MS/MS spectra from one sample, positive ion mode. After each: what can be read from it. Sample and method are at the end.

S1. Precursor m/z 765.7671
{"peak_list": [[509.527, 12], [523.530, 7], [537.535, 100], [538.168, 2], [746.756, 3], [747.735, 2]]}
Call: Tentative composition C50H101O4+. This scan alone may not settle the call. Some main peaks are unassigned, so the spectrum may be mixed. Eluted at 29.9 min.

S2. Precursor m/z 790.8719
{"peak_list": [[296.331, 1, "C20H42N+"], [506.566, 1, "C35H72N+"], [520.580, 1, "C36H74N+"], [534.597, 14, "C37H76N+"], [535.600, 5], [538.591, 1, "C36H76NO+"], [562.627, 1, "C39H80N+"], [772.862, 5, "C54H110N+ (loss of H2O)"], [773.867, 2], [790.873, 100, "C54H112NO+ (precursor)"]]}
Call: Tentatively N,N-dioctadecyloctadecan-1-amine oxide, CCCCCCCCCCCCCCCCCC[N+]([O-])(CCCCCCCCCCCCCCCCCC)CCCCCCCCCCCCCCCCCC or a related isomer (C54H111NO, [M+H]+). Eluted at 30.0 min.
Ranked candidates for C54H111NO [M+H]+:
  60% N,N-dioctadecyloctadecan-1-amine oxide, CCCCCCCCCCCCCCCCCC[N+]([O-])(CCCCCCCCCCCCCCCCCC)CCCCCCCCCCCCCCCCCC
  40% none of these

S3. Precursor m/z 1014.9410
{"peak_list": [[549.581, 10], [603.596, 33], [631.704, 20], [659.693, 48], [687.797, 31], [715.728, 100, "C49H95O2+"], [741.831, 21], [743.783, 35], [997.112, 36], [998.013, 70]]}
Call: Tentative composition C65H124NO6+. Class: Glycerolipids. Eluted at 31.3 min.

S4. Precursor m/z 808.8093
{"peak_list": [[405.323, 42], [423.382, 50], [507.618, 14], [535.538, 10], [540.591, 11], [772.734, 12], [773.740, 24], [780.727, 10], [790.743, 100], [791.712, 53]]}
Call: Tentative composition C52H106NO4+. This scan alone may not settle the call. Eluted at 30.1 min.

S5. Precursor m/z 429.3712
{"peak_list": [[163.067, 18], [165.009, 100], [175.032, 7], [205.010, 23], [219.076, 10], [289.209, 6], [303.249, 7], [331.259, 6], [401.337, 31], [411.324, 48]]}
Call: Ion formula C29H49O2+; adduct and structure open. This scan alone may not settle the call. Some main peaks are unassigned, so the spectrum may be mixed. Eluted at 29.9 min.

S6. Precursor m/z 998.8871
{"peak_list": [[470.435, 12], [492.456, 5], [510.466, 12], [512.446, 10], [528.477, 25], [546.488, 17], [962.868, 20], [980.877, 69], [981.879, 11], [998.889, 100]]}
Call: Precursor loses H2O to 980.877, 2 H2O to 962.868. Formula: undetermined. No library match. Eluted at 31.5 min.

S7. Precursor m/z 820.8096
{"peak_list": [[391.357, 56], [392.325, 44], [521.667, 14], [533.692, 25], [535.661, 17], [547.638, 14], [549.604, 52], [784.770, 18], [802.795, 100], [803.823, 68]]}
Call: A weak lead: Cer 53:0;O4, C53H107NO5, [M+H-H2O]+. Eluted at 30.0 min.

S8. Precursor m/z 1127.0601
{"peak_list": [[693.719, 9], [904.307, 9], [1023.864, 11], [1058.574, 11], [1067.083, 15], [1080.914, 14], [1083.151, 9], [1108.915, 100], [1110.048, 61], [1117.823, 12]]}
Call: Tentative composition C73H140NO6+. This scan alone may not settle the call. Eluted at 30.9 min.

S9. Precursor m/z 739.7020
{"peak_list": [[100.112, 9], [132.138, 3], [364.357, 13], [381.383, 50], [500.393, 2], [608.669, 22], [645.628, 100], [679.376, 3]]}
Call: Low-mass fragments fit 100.112 C6H14N+. Candidate ion formulas, none certain: C49H91N2O2+ (score 0.40, explains 86%); C44H91N4O4+ (score 0.11, explains 86%). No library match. Eluted at 31.5 min.

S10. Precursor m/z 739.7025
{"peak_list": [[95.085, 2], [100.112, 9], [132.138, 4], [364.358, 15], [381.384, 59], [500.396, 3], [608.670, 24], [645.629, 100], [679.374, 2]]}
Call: Low-mass fragments fit 100.112 C6H14N+. Candidate ion formulas, none certain: C49H91N2O2+ (score 0.34, explains 76%). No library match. Eluted at 31.2 min.

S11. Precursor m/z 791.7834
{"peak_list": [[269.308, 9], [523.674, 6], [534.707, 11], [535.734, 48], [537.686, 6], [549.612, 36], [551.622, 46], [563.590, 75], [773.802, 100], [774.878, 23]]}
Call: Tentative composition C52H103O4+. Another ion of the same compound would help confirm this. Eluted at 30.3 min.

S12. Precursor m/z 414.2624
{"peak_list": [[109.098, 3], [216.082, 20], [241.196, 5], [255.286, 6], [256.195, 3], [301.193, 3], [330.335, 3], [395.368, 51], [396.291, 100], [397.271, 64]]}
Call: Tentative composition C25H36NO4+. This scan alone may not settle the call. Some main peaks are unassigned, so the spectrum may be mixed. Eluted at 30.1 min.

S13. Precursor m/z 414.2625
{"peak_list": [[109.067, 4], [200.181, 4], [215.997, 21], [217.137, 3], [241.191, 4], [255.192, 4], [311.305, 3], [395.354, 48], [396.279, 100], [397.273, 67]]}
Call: Ion formula C25H36NO4+; adduct and structure open. This scan alone may not settle the call. Some main peaks are unassigned, so the spectrum may be mixed. Eluted at 31.1 min.

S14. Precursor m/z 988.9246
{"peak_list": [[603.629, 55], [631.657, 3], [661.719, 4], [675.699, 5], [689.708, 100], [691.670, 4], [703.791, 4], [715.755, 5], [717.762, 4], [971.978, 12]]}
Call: Tentative composition C63H122NO6+. Eluted at 31.5 min.

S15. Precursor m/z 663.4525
{"peak_list": [[551.449, 5], [552.434, 15], [607.430, 17], [608.435, 100, "C39H61O3P+•"], [609.184, 3], [629.630, 2], [645.712, 7], [646.731, 15]]}
Call: Likely Tris(2,4-di-tert-butylphenyl)phosphate, CC(C)(C)c1ccc(OP(=O)(Oc2ccc(C(C)(C)C)cc2C(C)(C)C)Oc2ccc(C(C)(C)C)cc2C(C)(C)C)c(C(C)(C)C)c1 (C42H63O4P, [M+H]+). Class: Organic phosphoric acids and derivatives. This scan alone may not settle the call. Eluted at 31.6 min.
Ranked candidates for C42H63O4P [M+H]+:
  77% Tris(2,4-di-tert-butylphenyl)phosphate, CC(C)(C)c1ccc(OP(=O)(Oc2ccc(C(C)(C)C)cc2C(C)(C)C)Oc2ccc(C(C)(C)C)cc2C(C)(C)C)c(C(C)(C)C)c1
  23% none of these

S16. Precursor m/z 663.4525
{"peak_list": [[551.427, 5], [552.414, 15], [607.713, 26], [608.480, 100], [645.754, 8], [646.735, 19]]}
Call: Ion formula C42H64O4P+; adduct and structure open. This scan alone may not settle the call. Eluted at 31.0 min.

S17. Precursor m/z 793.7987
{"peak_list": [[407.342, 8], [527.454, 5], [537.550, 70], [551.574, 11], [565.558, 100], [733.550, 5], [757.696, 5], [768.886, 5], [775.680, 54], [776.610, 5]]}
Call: Tentative composition C52H105O4+. This scan alone may not settle the call. Eluted at 30.9 min.

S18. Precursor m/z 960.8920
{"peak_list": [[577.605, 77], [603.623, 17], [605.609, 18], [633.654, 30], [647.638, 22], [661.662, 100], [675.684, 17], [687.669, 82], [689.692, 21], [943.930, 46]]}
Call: Tentative composition C61H118NO6+. Eluted at 30.4 min.

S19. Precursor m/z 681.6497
{"peak_list": [[100.112, 13, "C6H14N+"], [364.357, 21, "C24H46NO+"], [381.383, 83, "C24H49N2O+"], [645.628, 100, "C42H81N2O2+ (loss of 2 H2O)"]]}
Call: Tentatively CCCCCCC(O)CCCCCCCCCCC(=O)NCCCCCCNC(=O)CCCCCCCCCCC(O)CCCCCC or a related isomer (C42H84N2O4, [M+H]+). Class: Fatty Acyls. Eluted at 31.2 min.
Ranked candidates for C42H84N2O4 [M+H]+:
  58% CCCCCCC(O)CCCCCCCCCCC(=O)NCCCCCCNC(=O)CCCCCCCCCCC(O)CCCCCC
  42% none of these

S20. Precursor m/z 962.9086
{"peak_list": [[577.575, 100], [591.621, 15], [605.643, 27], [633.681, 17], [649.717, 14, "C45H93O+"], [661.747, 30], [663.711, 91], [675.716, 15], [689.718, 100, "C47H93O2+"], [945.896, 20]]}
Call: Tentative composition C61H120NO6+. Class: Glycerolipids. Eluted at 31.5 min.

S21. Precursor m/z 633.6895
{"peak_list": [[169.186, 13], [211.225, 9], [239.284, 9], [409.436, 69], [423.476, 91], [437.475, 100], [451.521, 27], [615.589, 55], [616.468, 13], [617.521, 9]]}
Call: Tentative composition C44H89O+. This scan alone may not settle the call. Eluted at 30.3 min.

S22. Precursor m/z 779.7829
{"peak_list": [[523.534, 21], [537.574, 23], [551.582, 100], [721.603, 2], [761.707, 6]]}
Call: Tentative composition C51H103O4+. This scan alone may not settle the call. Some main peaks are unassigned, so the spectrum may be mixed. Eluted at 30.6 min.

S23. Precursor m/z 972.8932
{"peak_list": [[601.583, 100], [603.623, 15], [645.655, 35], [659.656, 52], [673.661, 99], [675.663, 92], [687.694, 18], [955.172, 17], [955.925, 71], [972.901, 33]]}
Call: Tentative composition C62H118NO6+. Eluted at 30.2 min.

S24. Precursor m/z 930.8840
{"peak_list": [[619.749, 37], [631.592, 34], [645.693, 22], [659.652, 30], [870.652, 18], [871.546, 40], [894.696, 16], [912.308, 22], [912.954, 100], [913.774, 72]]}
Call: Tentative composition C60H116NO5+. This scan alone may not settle the call. Eluted at 31.0 min.

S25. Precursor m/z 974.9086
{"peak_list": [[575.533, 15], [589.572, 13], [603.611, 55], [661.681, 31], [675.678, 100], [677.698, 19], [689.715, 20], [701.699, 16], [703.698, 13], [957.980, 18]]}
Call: Tentative composition C62H120NO6+. Eluted at 31.1 min.

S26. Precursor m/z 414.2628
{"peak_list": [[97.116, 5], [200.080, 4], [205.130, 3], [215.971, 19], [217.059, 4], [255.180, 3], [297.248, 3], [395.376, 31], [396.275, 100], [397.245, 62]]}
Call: Ion formula C25H36NO4+; adduct and structure open. This scan alone may not settle the call. Some main peaks are unassigned, so the spectrum may be mixed. Eluted at 31.4 min.

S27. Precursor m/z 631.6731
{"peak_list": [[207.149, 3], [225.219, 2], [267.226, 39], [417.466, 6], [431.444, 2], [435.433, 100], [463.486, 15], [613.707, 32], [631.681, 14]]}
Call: Ion formula C44H87O+; adduct and structure open. This scan alone may not settle the call. Some main peaks are unassigned, so the spectrum may be mixed. Eluted at 29.9 min.

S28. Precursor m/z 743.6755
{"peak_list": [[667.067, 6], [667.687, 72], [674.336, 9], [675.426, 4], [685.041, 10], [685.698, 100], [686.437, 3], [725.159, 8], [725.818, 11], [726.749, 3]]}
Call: Ion formula C49H88N2NaO+; adduct and structure open. This scan alone may not settle the call. Eluted at 31.1 min.

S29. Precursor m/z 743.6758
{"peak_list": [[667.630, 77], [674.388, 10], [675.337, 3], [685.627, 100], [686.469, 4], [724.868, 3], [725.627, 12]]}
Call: Candidate ion formulas, none certain: C44H92N2O4P+ (score 0.10, explains 50%). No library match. Eluted at 31.4 min.

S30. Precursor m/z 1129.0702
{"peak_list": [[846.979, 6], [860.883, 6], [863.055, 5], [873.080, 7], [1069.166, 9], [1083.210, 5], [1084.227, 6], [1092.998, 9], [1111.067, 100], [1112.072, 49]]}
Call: Tentative composition C73H140NO6+. What was isolated is the M+2 isotope of that ion. Eluted at 30.8 min.

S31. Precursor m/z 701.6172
{"peak_list": [[105.069, 4, "C8H9+"], [117.070, 3], [131.085, 4, "C10H11+"], [355.299, 11, "C25H39O+"], [367.299, 4, "C26H39O+"], [384.326, 100, "C26H42NO+"], [401.352, 25, "C26H45N2O+"], [665.598, 2]]}
Call: Tentatively CCCCCCC(O)CCCCCCCCCCC(=O)NCc1cccc(CNC(=O)CCCCCCCCCCC(O)CCCCCC)c1 or a related isomer (C44H80N2O4, [M+H]+). Class: Fatty Acyls. Eluted at 31.8 min.
Ranked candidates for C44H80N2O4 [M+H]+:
  53% CCCCCCC(O)CCCCCCCCCCC(=O)NCc1cccc(CNC(=O)CCCCCCCCCCC(O)CCCCCC)c1
  47% none of these

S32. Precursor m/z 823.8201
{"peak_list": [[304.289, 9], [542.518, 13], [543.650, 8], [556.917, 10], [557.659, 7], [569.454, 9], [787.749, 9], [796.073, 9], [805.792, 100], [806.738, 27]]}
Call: Tentative composition C52H107N2O4+. This scan alone may not settle the call. Eluted at 30.1 min.

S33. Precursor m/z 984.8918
{"peak_list": [[599.597, 56, "C38H79O4+"], [601.598, 7], [659.721, 2], [666.698, 3], [685.748, 12], [687.722, 76], [689.734, 8], [950.060, 7], [967.252, 10], [967.977, 100]]}
Call: Tentative composition C63H118NO6+. This scan alone may not settle the call. Eluted at 29.9 min.

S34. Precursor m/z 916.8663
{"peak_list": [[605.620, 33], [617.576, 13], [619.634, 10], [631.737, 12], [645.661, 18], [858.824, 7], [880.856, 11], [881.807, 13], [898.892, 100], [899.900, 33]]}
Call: Tentative composition C59H114NO5+. This scan alone may not settle the call. Eluted at 30.8 min.

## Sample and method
Source given for the study: soil microbial community
Instrument: LTQ Orbitrap Velos Pro
Preparation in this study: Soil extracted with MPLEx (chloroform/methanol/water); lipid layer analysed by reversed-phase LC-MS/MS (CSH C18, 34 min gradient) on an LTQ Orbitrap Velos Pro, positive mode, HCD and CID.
Run details: method: LC-MS/MS positive mode, reversed-phase lipidomics; material: arid grassland soil; time: 90 min after wet-up; treatment: rewetting with water to 19% gravimetric water
Study: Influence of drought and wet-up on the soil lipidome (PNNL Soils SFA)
